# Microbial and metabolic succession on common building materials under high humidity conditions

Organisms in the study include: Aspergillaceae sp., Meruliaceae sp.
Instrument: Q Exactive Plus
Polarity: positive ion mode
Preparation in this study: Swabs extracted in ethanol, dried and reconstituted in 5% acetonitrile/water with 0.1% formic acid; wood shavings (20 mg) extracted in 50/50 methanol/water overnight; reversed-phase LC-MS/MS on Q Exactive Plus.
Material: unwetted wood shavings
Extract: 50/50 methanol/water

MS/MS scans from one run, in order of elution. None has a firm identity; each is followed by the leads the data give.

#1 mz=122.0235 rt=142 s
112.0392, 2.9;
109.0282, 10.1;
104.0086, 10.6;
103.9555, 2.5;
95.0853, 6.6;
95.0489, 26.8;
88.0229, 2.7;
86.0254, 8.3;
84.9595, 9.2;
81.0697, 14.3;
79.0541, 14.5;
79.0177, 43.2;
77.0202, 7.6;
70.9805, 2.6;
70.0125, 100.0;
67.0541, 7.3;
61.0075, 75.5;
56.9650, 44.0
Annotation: Ion formula C6H4NO2+; adduct and structure open. Much of the strong signal is not assigned to this ion.

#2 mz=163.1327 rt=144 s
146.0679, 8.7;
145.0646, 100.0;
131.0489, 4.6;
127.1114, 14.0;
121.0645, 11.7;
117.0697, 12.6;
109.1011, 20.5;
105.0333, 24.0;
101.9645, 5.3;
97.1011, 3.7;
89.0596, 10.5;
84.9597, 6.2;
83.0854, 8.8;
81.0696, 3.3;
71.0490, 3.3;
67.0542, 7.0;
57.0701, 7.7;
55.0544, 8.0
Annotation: C8H19O3+; most likely C8H18O3 as [M+H]+. No structure assigned. Much of the strong signal is not assigned to this ion.

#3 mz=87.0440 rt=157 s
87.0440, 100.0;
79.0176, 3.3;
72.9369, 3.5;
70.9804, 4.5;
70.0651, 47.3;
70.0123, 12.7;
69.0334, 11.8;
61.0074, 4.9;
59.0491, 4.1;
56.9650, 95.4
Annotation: Losses from the precursor: H2O to 69.0334. No formula scored well. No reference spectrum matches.

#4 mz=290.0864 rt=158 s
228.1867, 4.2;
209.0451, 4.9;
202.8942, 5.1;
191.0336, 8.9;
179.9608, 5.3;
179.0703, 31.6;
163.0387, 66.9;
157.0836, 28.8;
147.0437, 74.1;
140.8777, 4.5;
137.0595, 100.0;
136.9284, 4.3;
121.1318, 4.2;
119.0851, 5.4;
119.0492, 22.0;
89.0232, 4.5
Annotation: C11H16NO8+; most likely C11H12O8 as [M+NH4]+. No structure assigned.
Peak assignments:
  89.0232 C3H5O3+
  119.0492 C8H7O+
  119.0851 C9H11+
  137.0595 C8H9O2+
  147.0437 C9H7O2+
  163.0387 C9H7O3+
  179.0703 C10H11O3+
  191.0336 C10H7O4+
  209.0451 C10H9O5+

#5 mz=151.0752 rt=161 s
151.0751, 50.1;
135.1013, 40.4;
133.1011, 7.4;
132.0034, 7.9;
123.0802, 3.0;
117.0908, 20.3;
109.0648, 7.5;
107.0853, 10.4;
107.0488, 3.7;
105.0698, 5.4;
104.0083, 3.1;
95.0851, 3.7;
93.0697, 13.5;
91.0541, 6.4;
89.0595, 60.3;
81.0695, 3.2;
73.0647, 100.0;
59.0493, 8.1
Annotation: Ion formula C9H11O2+; adduct and structure open.

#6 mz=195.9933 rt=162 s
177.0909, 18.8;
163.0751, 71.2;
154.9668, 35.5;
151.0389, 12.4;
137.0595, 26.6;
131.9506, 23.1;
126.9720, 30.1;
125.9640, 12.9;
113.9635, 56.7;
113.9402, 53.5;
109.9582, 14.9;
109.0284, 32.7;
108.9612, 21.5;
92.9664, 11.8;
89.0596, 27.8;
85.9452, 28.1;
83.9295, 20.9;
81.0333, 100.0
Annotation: No formula scored well. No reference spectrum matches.

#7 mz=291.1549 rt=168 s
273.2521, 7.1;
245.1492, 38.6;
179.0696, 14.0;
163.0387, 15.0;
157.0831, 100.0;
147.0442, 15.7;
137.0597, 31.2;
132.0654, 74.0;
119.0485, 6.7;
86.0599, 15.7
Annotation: Losses from the precursor: CH2O2 to 245.1492. Low-mass fragments fit 132.0654 C5H10NO3+, 86.0599 C4H8NO+. No formula scored well. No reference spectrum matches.

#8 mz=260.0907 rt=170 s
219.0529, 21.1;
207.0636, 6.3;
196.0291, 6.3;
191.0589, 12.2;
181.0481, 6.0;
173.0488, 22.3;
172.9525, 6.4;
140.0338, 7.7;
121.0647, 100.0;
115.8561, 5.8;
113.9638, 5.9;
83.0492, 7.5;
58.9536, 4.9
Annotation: Best ion formula, uncertain: C14H14NO4+.
Structure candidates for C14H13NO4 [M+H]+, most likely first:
  1-methoxy-4-[(4-nitrophenoxy)methyl]benzene, COc1ccc(COc2ccc([N+](=O)[O-])cc2)cc1 (0.27)
  not listed (0.73)
Peak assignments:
  83.0492 C5H7O+
  121.0647 C8H9O+
  140.0338 C6H6NO3+
  181.0481 C9H9O4+
  207.0636 C11H11O4+
  219.0529 C11H9NO4+•
